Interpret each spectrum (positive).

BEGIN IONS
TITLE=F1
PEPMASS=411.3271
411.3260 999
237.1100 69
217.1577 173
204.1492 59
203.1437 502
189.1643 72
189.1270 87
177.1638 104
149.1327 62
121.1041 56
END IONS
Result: Ion C28H43O2+, likely [M+H]+ of C28H42O2; structure open. RT = 445 s.
Peaks: m/z 149.1327 C11H17+ | m/z 177.1638 C13H21+ | m/z 189.1270 C13H17O+ | m/z 189.1643 C14H21+ | m/z 203.1437 C14H19O+ | m/z 411.3260 C28H43O2+ (precursor)

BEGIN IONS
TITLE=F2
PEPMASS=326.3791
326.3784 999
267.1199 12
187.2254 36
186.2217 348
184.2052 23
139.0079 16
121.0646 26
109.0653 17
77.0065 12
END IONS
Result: [M]+ of C22H48N; a weak lead is Didecyl-dimethylammonium, CCCCCCCCCC[N+](C)(C)CCCCCCCCCC or something close to it. Class: Organonitrogen compounds. This scan alone may not settle the call. RT = 447 s.
Peaks: m/z 186.2217 C12H28N+ | m/z 326.3784 C22H48N+ (precursor)
Possible structures for C22H48N [M]+ (probability): Didecyl-dimethylammonium, CCCCCCCCCC[N+](C)(C)CCCCCCCCCC: 0.53 | none of these: 0.47

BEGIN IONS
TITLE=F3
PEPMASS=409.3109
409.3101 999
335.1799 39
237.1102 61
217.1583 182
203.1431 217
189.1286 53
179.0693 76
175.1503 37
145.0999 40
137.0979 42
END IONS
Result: Ion formula probably C28H41O2+. RT = 457 s.
Peaks: m/z 189.1286 C13H17O+ | m/z 203.1431 C14H19O+ | m/z 217.1583 C15H21O+ | m/z 409.3101 C28H41O2+ (precursor)
Possible structures for C28H40O2 [M+H]+ (probability): CC1CC(=O)CC2(C)C1CCC1(C)C2CC=C2C3=C(CCC(C)(C)C3=O)CCC21C: 0.39 | ganodesterone, CC(C)C(C)C=CC(C)C1CCC2C3=CC(=O)C4=CC(=O)CCC4(C)C3CCC21C: 0.11 | CC1(C)CC(=O)C2=C(C1)C1=CCC3C(C)(CCC4C(C)(C)C(=O)CCC43C)C1CC2: 0.06 | none of these: 0.44

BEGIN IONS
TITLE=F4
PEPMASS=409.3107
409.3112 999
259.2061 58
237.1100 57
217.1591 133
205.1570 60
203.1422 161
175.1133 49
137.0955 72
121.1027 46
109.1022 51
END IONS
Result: Ion C28H41O2+, likely [M+H]+ of C28H40O2; structure open. RT = 460 s.
Peaks: m/z 109.1022 C8H13+ | m/z 121.1027 C9H13+ | m/z 137.0955 C9H13O+ | m/z 175.1133 C12H15O+ | m/z 217.1591 C15H21O+ | m/z 259.2061 C18H27O+ | m/z 409.3112 C28H41O2+ (precursor)
Possible structures for C28H40O2 [M+H]+ (probability): CC1CC(=O)CC2(C)C1CCC1(C)C2CC=C2C3=C(CCC(C)(C)C3=O)CCC21C: 0.24 | CC1(C)CC(=O)C2=C(C1)C1=CCC3C(C)(CCC4C(C)(C)C(=O)CCC43C)C1CC2: 0.13 | none of these: 0.63

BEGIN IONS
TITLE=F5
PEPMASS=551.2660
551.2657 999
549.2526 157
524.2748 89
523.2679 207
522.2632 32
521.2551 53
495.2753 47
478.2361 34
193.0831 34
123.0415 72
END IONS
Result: Ion formula probably C33H35N4O4+. RT = 465 s

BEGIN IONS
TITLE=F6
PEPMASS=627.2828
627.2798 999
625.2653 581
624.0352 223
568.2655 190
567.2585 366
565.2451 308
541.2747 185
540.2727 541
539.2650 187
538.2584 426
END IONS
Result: Ion formula probably C35H39N4O7+. This scan alone may not settle the call. RT = 473 s.
Peaks: m/z 539.2650 C32H35N4O4+ loss of C3H4O3 | m/z 565.2451 C33H33N4O5+ loss of C2H6O2 | m/z 567.2585 C33H35N4O5+ loss of C2H4O2 | m/z 627.2798 C35H39N4O7+ (precursor)
Possible structures for C35H38N4O7 [M+H]+ (probability): CCC1c2cc3[nH]c4c(c3C)C(=O)C(O)(C(=O)OC)c4c3nc(cc4[nH]c(cc(n2)C1C)c(C(C)=O)c4C)C(C)C3CCC(=O)O: 0.25 | none of these: 0.75

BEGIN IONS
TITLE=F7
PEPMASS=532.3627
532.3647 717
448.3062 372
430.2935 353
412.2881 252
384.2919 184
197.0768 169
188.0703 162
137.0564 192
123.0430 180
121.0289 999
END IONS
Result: Ion formula probably C31H50NO6+. RT = 514 s.
Peaks: m/z 121.0289 C7H5O2+ | m/z 188.0703 C11H10NO2+ | m/z 384.2919 C25H38NO2+ | m/z 412.2881 C26H38NO3+ | m/z 448.3062 C26H42NO5+ loss of C5H8O | m/z 532.3647 C31H50NO6+ (precursor)

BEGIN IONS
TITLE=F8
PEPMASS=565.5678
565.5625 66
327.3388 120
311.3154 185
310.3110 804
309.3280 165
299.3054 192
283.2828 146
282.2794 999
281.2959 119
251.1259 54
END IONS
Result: Likely N-[2-(hexadecanoylamino)ethyl]octadecanamide, CCCCCCCCCCCCCCCCCC(=O)NCCNC(=O)CCCCCCCCCCCCCCC or a close isomer (C36H72N2O2, [M+H]+). RT = 551 s.
Peaks: m/z 281.2959 C18H37N2+ | m/z 282.2794 C18H36NO+ | m/z 299.3054 C18H39N2O+ | m/z 309.3280 C20H41N2+ | m/z 310.3110 C20H40NO+ | m/z 327.3388 C20H43N2O+ | m/z 565.5625 C36H73N2O2+ (precursor)
Possible structures for C36H72N2O2 [M+H]+ (probability): N-[2-(hexadecanoylamino)ethyl]octadecanamide, CCCCCCCCCCCCCCCCCC(=O)NCCNC(=O)CCCCCCCCCCCCCCC: 0.72 | none of these: 0.28

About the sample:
Source: Rhinoceros unicornis
Instrument: maXis
Study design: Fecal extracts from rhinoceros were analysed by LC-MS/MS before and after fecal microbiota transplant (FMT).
Material: feces
Method: maXis C18 UHPLC positive
Extract: methanol
Dataset: SD Zoo - Rhino FMT - Maxis
Tags: Rhino, fecal
